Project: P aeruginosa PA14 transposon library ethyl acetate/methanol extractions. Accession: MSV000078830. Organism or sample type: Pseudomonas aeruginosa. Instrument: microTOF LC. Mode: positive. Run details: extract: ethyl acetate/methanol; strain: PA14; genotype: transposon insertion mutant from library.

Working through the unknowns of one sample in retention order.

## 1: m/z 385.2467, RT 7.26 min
strong (>30%): 273.120 [C11H21N4S2+] 160.994 385.244 [precursor]
medium (5-30%): 274.121 118.979 275.121 161.994 103.013 231.096 [C10H19N2S2+] 353.021 119.975
weak (<5%): 324.312 102.011 77.014
Result: Likely formula C19H36N4S2 ([M+H]+, ion C19H37N4S2+). A better scan would help confirm this.
Chance of each structure for C19H36N4S2 [M+H]+: 6-(dioctylamino)-1H-1,3,5-triazine-2,4-dithione, CCCCCCCCN(CCCCCCCC)c1nc(=S)[nH]c(=S)[nH]1 13%; 4,6-bis(octylsulfanyl)-1,3,5-triazin-2-amine, CCCCCCCCSc1nc(N)nc(SCCCCCCCC)n1 6%; 6-[bis(2-ethylhexyl)amino]-1H-1,3,5-triazine-2,4-dithione, CCCCC(CC)CN(CC(CC)CCCC)c1nc(=S)[nH]c(=S)[nH]1 4%; none of these 77%

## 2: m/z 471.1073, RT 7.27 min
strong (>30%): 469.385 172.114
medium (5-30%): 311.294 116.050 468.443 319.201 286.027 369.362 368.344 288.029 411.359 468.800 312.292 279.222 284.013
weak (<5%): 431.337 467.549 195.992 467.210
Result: Tentative composition C26H16N4NaO4+. Another ion of the same compound would help confirm this. Much of the strong signal is not assigned to this ion.

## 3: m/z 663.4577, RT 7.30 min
strong (>30%): 495.262 [C30H40O4P+] 551.323 [C34H48O4P+] 439.202 [C26H32O4P+] 607.389 [C38H56O4P+] 440.203
medium (5-30%): 383.139 [C22H24O4P+] 327.074 496.271 552.331 608.397 307.110 497.270 328.077 609.388 308.112 346.881 661.443
weak (<5%): 333.991 384.140 133.105 290.323 347.997 147.119 344.345 494.963 507.018 553.323 251.013 385.121 438.929 442.207 363.159 496.147
Result: [M+H]+ of C42H63O4P, probably Tris(2,4-di-tert-butylphenyl)phosphate, CC(C)(C)c1ccc(OP(=O)(Oc2ccc(C(C)(C)C)cc2C(C)(C)C)Oc2ccc(C(C)(C)C)cc2C(C)(C)C)c(C(C)(C)C)c1.
Chance of each structure for C42H63O4P [M+H]+: Tris(2,4-di-tert-butylphenyl)phosphate, CC(C)(C)c1ccc(OP(=O)(Oc2ccc(C(C)(C)C)cc2C(C)(C)C)Oc2ccc(C(C)(C)C)cc2C(C)(C)C)c(C(C)(C)C)c1 82%; none of these 18%
